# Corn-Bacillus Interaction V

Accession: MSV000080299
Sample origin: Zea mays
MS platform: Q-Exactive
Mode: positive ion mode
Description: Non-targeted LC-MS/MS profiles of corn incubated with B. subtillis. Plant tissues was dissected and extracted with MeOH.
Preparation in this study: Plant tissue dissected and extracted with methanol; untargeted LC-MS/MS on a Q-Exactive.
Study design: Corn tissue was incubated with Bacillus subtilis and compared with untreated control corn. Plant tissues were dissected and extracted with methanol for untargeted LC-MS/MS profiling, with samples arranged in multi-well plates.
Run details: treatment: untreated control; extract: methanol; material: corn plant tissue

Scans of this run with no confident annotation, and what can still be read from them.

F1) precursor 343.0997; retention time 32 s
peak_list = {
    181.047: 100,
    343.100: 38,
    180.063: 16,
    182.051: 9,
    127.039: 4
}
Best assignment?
Losses from the precursor: C6H10O5 to 181.047. Tentative composition C13H20NaO9+.

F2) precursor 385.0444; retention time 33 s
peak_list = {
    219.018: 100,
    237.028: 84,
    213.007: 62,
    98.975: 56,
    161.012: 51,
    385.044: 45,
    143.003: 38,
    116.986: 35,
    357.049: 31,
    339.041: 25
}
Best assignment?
Reads as metal adduct ion.

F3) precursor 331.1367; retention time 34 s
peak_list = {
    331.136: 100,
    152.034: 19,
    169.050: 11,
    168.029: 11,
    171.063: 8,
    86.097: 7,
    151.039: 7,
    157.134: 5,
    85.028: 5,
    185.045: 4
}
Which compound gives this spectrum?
Fragments with one fitting formula: 157.134 C8H17N2O+, 86.097 C5H12N+, 85.028 C4H5O2+.

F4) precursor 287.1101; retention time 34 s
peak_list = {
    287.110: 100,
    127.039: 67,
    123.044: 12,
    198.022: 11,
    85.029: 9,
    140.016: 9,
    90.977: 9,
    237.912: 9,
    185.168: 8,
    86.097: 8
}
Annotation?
Fragments with one fitting formula: 123.044 C7H7O2+, 86.097 C5H12N+.

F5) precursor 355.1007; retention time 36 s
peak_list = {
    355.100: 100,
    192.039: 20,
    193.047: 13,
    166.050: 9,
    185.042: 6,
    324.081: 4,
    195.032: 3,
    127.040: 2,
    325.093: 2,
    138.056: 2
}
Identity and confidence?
Losses from the precursor: C6H10O5 to 193.047. Tentatively Leonuriside A, COc1cc(O)cc(OC)c1OC1OC(CO)C(O)C(O)C1O or a related isomer (C14H20O9, [M+Na]+). Class: Organooxygen compounds.
Chance of each structure for C14H20O9 [M+Na]+: 18% Leonuriside A, COc1cc(O)cc(OC)c1OC1OC(CO)C(O)C(O)C1O | 8% Koaburaside, COc1cc(OC2OC(CO)C(O)C(O)C2O)cc(OC)c1O | 74% not listed

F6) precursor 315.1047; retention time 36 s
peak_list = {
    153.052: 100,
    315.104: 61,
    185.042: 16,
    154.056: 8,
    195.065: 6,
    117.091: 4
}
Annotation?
Losses from the precursor: C6H10O5 to 153.052. Ion C12H20NaO8+, likely [M+Na]+ of C12H20O8; structure open. This scan alone may not settle the call.

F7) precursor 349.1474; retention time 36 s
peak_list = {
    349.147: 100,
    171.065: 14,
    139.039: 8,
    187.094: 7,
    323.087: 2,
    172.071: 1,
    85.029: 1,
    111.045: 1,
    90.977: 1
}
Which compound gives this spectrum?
Losses from the precursor: C6H10O5 to 187.094. Ion C13H26NaO9+, likely [M+Na]+ of C13H26O9; structure open.

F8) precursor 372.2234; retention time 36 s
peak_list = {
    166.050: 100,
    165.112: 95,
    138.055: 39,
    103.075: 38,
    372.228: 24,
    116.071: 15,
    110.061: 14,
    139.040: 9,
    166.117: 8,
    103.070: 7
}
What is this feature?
Fragments with one fitting formula: 138.055 C7H8NO2+, 116.071 C5H10NO2+, 110.061 C6H8NO+, 103.075 C5H11O2+.
